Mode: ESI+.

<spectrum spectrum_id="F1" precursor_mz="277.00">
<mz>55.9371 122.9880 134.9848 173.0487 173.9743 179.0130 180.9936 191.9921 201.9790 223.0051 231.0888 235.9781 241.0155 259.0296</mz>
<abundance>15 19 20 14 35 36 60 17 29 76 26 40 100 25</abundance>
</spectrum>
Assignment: Reads as inorganic or metal-containing ion. A better scan would help confirm this. Retention 351 s.

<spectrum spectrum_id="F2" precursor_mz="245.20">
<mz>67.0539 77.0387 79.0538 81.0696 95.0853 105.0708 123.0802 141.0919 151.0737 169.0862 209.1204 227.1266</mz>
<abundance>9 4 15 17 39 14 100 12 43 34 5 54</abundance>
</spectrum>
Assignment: Reads as inorganic or metal-containing ion. A better scan would help confirm this. Retention 359 s.

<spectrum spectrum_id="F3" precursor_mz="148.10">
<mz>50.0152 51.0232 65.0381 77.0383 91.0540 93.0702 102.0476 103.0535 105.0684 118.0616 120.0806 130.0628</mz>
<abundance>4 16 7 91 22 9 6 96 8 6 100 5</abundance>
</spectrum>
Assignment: Reads as inorganic or metal-containing ion. A better scan would help confirm this. Retention 374 s.

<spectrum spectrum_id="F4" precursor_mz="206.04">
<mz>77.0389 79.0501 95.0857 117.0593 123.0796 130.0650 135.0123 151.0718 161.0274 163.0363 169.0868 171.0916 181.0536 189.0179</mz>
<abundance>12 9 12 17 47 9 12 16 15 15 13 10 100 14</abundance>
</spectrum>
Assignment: Reads as siloxane background ion. A better scan would help confirm this. Retention 350 s.

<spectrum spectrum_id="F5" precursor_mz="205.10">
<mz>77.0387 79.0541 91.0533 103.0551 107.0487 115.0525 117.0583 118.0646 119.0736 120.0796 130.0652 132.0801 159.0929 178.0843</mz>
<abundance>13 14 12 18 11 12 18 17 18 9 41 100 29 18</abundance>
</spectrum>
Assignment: Unassigned. Retention 394 s.

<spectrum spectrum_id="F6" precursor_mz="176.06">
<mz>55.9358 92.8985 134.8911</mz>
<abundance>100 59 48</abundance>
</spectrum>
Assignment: Reads as inorganic or metal-containing ion. A better scan would help confirm this. Retention 369 s.

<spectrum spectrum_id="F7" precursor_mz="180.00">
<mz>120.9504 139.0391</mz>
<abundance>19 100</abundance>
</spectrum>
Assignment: Reads as inorganic or metal-containing ion. A better scan would help confirm this. Retention 346 s.

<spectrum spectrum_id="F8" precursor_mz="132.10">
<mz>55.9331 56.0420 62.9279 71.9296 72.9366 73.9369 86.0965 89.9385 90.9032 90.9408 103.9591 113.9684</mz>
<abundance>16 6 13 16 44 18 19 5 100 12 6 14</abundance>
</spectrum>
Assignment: Unknown. The spectrum may be mixed. Retention 358 s.

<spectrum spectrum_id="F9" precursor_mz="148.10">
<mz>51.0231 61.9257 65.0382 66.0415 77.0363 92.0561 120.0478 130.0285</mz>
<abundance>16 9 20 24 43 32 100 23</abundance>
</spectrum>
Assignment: Reads as inorganic or metal-containing ion. A better scan would help confirm this. Retention 350 s.

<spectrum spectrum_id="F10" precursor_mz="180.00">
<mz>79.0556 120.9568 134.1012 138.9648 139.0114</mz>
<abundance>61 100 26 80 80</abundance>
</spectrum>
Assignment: Reads as inorganic or metal-containing ion. A better scan would help confirm this. Retention 354 s.

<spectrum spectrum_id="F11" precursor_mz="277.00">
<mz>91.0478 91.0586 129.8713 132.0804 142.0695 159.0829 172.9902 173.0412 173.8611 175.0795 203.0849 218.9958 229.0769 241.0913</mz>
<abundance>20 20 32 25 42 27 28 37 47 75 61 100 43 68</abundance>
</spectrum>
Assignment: Reads as inorganic or metal-containing ion. A better scan would help confirm this. Retention 391 s.

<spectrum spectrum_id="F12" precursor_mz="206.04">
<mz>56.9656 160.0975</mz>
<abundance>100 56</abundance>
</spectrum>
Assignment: Reads as siloxane background ion. A better scan would help confirm this. Retention 355 s.

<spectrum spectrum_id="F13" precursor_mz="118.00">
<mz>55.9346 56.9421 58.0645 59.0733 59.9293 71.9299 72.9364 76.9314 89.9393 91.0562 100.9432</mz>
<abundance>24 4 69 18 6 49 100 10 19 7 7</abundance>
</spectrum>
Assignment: Reads as inorganic or metal-containing ion. Retention 346 s.

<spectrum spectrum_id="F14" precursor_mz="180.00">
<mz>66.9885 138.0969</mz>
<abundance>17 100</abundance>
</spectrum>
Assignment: Reads as inorganic or metal-containing ion. A better scan would help confirm this. Retention 349 s.

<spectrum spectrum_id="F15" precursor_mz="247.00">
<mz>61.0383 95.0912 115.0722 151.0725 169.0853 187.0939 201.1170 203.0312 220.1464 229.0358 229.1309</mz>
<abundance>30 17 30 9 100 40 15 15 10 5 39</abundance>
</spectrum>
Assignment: Reads as inorganic or metal-containing ion. A better scan would help confirm this. Retention 352 s.

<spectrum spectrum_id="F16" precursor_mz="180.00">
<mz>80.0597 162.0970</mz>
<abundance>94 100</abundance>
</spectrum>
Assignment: Reads as inorganic or metal-containing ion. A better scan would help confirm this. Retention 382 s.

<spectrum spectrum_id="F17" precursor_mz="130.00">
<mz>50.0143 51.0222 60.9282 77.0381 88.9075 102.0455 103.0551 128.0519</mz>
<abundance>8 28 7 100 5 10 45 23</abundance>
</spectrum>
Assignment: Reads as inorganic or metal-containing ion. A better scan would help confirm this. Retention 391 s.

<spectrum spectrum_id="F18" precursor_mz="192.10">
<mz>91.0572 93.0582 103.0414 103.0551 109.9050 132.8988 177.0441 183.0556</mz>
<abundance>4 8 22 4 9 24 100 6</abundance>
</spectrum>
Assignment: Reads as inorganic or metal-containing ion. A better scan would help confirm this. The spectrum may be mixed. Retention 391 s.

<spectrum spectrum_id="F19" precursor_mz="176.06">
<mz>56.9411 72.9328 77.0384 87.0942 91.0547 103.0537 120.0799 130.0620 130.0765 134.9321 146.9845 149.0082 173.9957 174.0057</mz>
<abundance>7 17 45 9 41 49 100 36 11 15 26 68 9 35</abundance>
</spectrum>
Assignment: Reads as inorganic or metal-containing ion. A better scan would help confirm this. Retention 373 s.

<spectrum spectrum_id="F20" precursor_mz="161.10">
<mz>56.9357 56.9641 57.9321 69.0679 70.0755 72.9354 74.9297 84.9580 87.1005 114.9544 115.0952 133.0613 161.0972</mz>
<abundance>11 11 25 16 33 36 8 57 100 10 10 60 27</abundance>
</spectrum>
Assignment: Reads as inorganic or metal-containing ion. A better scan would help confirm this. The spectrum may be mixed. Retention 353 s.

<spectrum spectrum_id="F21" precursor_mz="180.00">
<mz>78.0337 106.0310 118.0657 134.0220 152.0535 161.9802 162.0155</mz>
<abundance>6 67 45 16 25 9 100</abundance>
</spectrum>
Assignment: Reads as inorganic or metal-containing ion. A better scan would help confirm this. Retention 375 s.

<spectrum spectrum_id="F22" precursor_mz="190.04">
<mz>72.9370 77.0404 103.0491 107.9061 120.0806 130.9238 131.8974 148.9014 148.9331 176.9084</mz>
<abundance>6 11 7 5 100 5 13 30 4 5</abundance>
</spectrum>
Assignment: Reads as inorganic or metal-containing ion. A better scan would help confirm this. Retention 395 s.

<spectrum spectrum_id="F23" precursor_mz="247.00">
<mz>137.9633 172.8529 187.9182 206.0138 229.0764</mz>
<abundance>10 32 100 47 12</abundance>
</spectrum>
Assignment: Reads as inorganic or metal-containing ion. A better scan would help confirm this. Retention 373 s.

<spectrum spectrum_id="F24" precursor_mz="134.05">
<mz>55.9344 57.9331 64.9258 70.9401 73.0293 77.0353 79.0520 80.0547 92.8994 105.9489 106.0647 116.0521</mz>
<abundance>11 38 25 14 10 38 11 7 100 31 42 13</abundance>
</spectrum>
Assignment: Reads as inorganic or metal-containing ion. A better scan would help confirm this. Retention 374 s.

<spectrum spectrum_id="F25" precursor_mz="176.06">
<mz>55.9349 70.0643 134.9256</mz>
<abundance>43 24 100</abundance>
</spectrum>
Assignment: Reads as inorganic or metal-containing ion. A better scan would help confirm this. Retention 388 s.

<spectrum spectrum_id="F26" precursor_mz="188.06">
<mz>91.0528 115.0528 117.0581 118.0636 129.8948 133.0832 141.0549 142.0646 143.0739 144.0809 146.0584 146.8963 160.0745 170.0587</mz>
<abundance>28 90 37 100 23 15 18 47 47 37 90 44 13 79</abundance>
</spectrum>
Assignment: Reads as inorganic or metal-containing ion. A better scan would help confirm this. Retention 390 s.

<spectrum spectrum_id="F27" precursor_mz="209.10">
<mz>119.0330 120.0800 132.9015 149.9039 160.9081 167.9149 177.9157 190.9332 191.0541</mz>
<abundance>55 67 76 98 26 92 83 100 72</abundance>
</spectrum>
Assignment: Reads as inorganic or metal-containing ion. Retention 351 s.

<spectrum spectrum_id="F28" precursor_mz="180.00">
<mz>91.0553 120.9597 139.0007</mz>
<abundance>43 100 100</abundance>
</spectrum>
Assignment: Reads as inorganic or metal-containing ion. A better scan would help confirm this. Retention 373 s.

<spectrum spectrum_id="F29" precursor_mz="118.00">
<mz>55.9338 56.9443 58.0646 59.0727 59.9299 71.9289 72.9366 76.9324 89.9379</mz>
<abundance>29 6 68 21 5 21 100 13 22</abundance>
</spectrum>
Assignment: Reads as inorganic or metal-containing ion. Retention 367 s.

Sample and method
Organism or sample type: Mus musculus
Instrument: ABI Sciex 5600 TripleTOF
Preparation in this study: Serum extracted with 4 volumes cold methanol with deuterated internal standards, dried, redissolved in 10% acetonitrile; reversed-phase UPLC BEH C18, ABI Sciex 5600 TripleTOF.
Material: serum
Genotype: wild type
Treatment: PCB126
Sample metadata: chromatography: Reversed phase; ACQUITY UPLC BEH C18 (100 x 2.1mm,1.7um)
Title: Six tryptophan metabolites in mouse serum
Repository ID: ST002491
